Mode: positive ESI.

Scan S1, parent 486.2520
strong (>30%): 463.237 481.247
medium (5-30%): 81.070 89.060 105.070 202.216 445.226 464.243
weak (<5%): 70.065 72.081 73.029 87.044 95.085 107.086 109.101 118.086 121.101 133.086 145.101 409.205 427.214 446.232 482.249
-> Fragments with one fitting formula: 105.070 C8H9+, 89.060 C4H9O2+, 81.070 C6H9+. RT = 4.6 min

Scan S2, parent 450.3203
strong (>30%): 81.070 [C6H9+] 85.065 [C5H9O+] 109.101 [C8H13+] 243.138 [C16H19O2+] 353.247 [C24H33O2+] 371.258 [C24H35O3+] 389.269 [C24H37O4+]
medium (5-30%): 67.055 [C5H7+] 93.070 [C7H9+] 95.085 [C7H11+] 105.070 [C8H9+] 107.086 [C8H11+] 119.086 [C9H11+] 121.101 [C9H13+] 125.096 [C8H13O+] 131.085 [C10H11+] 133.101 137.046 145.102 [C11H13+] 147.117 [C11H15+] 149.132 [C11H17+] 157.101 [C12H13+] 159.117 [C12H15+] 161.132 [C12H17+] 175.148 [C13H19+] 191.107 [C12H15O2+] 213.163 [C16H21+] 294.136 307.242 [C23H31+] 335.237 [C24H31O+] 354.251 379.299 397.310 407.280 [C24H39O5+] 414.301 [C26H40NO3+] 433.333
-> [M+H]+ of C26H43NO5; probably CC(CCC(=O)OCCN)C1CCC2C3C(O)CC4CC(O)CCC4(C)C3CC(=O)C12C or a near isomer. Likely class: Steroids and steroid derivatives. RT = 4.6 min.
Ranked candidates for C26H43NO5 [M+H]+: 0.42 CC(CCC(=O)OCCN)C1CCC2C3C(O)CC4CC(O)CCC4(C)C3CC(=O)C12C | 0.58 something else

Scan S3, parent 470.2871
strong (>30%): 429.261 [C24H38NaO5+] 470.287 [C26H41NNaO5+ (precursor)]
medium (5-30%): 430.265
weak (<5%): 89.060 180.102 [C10H14NO2+] 447.270
-> Ion C26H41NNaO5+, likely [M+Na]+ of C26H41NO5; structure open. Likely class: Steroids and steroid derivatives. This ion alone may not settle the call. RT = 4.6 min

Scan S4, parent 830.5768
strong (>30%): 353.248 [C24H33O2+] 371.258 [C24H35O3+] 389.269 [C24H37O4+] 407.279 [C24H39O5+]
medium (5-30%): 243.138 [C16H19O2+] 271.169 [C18H23O2+] 307.241 [C23H31+] 325.252 [C23H33O+] 335.237 [C24H31O+] 354.251 390.272 408.283
weak (<5%): 81.034 81.070 95.049 131.086 145.101 147.117 161.133 197.133 199.149 213.164 227.144 231.174 244.142 245.154 [C16H21O2+] 285.185 308.245 317.226 336.240 369.242 372.260 406.267 427.244
-> Tentatively CC(CCC(=O)O)C1CCC2C3C(=O)C(O)C4CC(O)CCC4(C)C3CCC12C or a related isomer (C24H38O5, [2M+NH4]+). Likely class: Steroids and steroid derivatives. This ion alone may not settle the call. RT = 4.6 min

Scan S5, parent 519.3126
strong (>30%): 447.293 [C21H44NaO8+] 519.313 [C24H48NaO10+ (precursor)]
medium (5-30%): 87.044 [C4H7O2+] 89.060 [C4H9O2+] 130.086 133.086 441.223 442.223 448.294 451.243 459.232
weak (<5%): 55.055 67.055 69.070 73.029 81.070 84.081 95.086 [C7H11+] 107.085 109.101 112.075 128.071 133.101 135.117 145.101 159.117 177.112 [C8H17O4+] 202.215 301.153 353.248 387.234 431.233 432.242 460.233 477.241
-> Ion C24H48NaO10+, likely [M+Na]+ of C24H48O10; structure open. RT = 4.6 min.
Ranked candidates for C24H48O10 [M+Na]+: 0.27 CCCCCCCOCCOCCOCCOCCOCCOCCOCCOCCC(=O)O | 0.05 CCCCCCCCCCCC(=O)OCC(O)COCC(O)COCC(O)COCC(O)CO | 0.04 CCCCCCC(OCC(O)CO)C(O)C(O)C(CCCCCCCC(=O)O)OCC(O)CO | 0.64 something else

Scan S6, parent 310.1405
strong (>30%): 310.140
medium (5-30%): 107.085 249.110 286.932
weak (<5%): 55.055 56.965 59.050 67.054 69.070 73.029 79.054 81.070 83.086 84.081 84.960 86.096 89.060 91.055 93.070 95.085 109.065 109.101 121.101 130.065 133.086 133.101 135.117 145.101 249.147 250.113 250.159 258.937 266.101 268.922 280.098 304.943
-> Ion formula probably C17H21NNaO3+. This ion alone may not settle the call. RT = 4.5 min

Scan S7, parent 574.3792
strong (>30%): 143.107 [C8H15O2+ (piece *CCOC(=O)CCCCC)]
medium (5-30%): 89.060 [C4H9O2+ (piece *CCOCCO)] 133.086
weak (<5%): 71.086 87.044 144.110 177.112
-> Likely CCCCCC(=O)OCCOCCOCCOCCOCCOCCOCCOCCOCCOCCO (C26H52O12, [M+NH4]+). Likely class: Fatty Acyls. RT = 4.5 min.
Ranked candidates for C26H52O12 [M+NH4]+: 0.73 CCCCCC(=O)OCCOCCOCCOCCOCCOCCOCCOCCOCCOCCO | 0.27 something else

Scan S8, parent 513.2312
strong (>30%): 83.049 [C5H7O+] 89.060 [C4H9O2+] 145.101 [C11H13+] 147.117 [C11H15+] 191.143 [C13H19O+] 453.209 [C21H34NaO9+] 513.229 [C23H38NaO11+ (precursor)]
medium (5-30%): 55.055 [C4H7+] 59.049 [C3H7O+] 67.055 [C5H7+] 69.070 [C5H9+] 73.028 [C3H5O2+] 79.054 [C6H7+] 81.070 [C6H9+] 87.044 [C4H7O2+] 91.054 [C7H7+] 93.070 [C7H9+] 95.085 [C7H11+] 97.065 [C6H9O+] 99.044 [C5H7O2+] 105.070 [C8H9+] 107.085 [C8H11+] 109.065 [C7H9O+] 109.101 [C8H13+] 117.070 [C9H9+] 119.085 [C9H11+] 121.101 [C9H13+] 131.070 [C6H11O3+] 131.085 [C10H11+] 133.086 133.101 173.132 [C13H17+] 213.148 [C12H21O3+] 273.145 333.167 [C17H26NaO5+] 393.188 [C19H30NaO7+]
-> Ion C23H38NaO11+, likely [M+Na]+ of C23H38O11; structure open. This ion alone may not settle the call. RT = 4.6 min

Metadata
Organism or sample type: Homo sapiens
MS platform: Q Exactive
Study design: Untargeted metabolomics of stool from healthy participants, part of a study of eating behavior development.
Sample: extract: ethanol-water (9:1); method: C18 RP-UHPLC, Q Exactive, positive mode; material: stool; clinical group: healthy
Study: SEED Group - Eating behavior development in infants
